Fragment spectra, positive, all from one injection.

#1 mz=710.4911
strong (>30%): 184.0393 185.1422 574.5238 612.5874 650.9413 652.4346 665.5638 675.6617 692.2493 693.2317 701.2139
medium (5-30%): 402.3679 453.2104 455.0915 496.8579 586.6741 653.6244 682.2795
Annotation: Best ion formula, uncertain: C36H73NO10P+. A better scan would help confirm this. Some main peaks are unassigned, so the spectrum may be mixed. RT 2102 s.

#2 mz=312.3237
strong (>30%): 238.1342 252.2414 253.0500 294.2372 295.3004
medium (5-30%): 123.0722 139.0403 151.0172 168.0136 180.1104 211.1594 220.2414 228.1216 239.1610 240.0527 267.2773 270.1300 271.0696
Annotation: Best ion formula, uncertain: C20H42NO+. RT 2105 s.

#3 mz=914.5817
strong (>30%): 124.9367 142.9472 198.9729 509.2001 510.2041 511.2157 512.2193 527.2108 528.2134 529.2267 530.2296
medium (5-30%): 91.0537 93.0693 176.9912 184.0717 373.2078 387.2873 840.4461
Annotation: By mass alone: 93.0693 C7H9+, 91.0537 C7H7+. RT 2115 s.

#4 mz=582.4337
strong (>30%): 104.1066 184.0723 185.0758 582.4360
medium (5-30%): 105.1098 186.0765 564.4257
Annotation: Losses from the precursor: H2O to 564.4257. By mass alone: 104.1066 C5H14NO+. Often a marker: 104.1066 (choline); isomers are possible. RT 2190 s.

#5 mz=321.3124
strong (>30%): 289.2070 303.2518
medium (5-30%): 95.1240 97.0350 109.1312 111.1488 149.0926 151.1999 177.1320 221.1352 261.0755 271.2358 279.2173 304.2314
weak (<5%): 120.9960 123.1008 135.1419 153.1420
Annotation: The ion is C22H41O+. A better scan would help confirm this. Some main peaks are unassigned, so the spectrum may be mixed. RT 2210 s.

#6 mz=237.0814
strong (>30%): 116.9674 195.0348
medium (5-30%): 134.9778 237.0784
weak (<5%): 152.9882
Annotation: Reads as calcium adduct ion (CaC8H21O3S+). Confidence 0.93. RT 2277 s.

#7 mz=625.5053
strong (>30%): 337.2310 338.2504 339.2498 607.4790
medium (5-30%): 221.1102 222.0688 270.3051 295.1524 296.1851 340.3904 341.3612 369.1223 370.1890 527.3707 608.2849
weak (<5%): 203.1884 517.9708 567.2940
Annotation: Best ion formula, uncertain: C41H67O4+. What was isolated is the M+2 isotope of that ion. RT 2288 s.

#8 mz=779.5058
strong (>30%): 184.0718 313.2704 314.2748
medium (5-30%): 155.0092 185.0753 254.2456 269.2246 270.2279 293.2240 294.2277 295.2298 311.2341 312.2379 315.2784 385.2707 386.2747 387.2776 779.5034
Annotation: No confident match or formula. RT 2360 s.

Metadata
Sample origin: Mus musculus
Preparation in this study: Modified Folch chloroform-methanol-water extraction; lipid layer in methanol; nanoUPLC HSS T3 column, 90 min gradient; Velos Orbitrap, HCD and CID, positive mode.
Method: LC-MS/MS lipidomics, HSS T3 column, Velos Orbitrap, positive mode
Strain: C57BL/6J
Material: lung
Study: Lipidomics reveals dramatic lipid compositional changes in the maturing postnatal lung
